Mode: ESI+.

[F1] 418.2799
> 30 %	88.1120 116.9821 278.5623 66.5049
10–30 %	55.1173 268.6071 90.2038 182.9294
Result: Best ion formula, uncertain: C21H40NO7+. This scan alone may not settle the call. Some main peaks are unassigned, so the spectrum may be mixed. The spectrum may be mixed. RT 332 s. Collision energy 30.

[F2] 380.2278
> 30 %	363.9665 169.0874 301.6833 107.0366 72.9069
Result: Best ion formula, uncertain: C17H34NO8+. This scan alone may not settle the call. RT 331 s. Collision energy 30.

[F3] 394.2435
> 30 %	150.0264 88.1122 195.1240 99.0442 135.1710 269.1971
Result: Best ion formula, uncertain: C18H36NO8+. This ion alone may not settle the call. The spectrum may be mixed. RT 332 s. Collision energy 30.

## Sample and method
Sample origin: Caenorhabditis elegans
Instrument: Thermo Orbitrap ID-X Tribrid
Material: whole worms (day 1 adults)
Genotype: osm-8(dr170) mutant
Medium: NGM plates with OP50, 51 mM NaCl
Method: positive mode lipidomics, C18
Time: day 1 adult
Run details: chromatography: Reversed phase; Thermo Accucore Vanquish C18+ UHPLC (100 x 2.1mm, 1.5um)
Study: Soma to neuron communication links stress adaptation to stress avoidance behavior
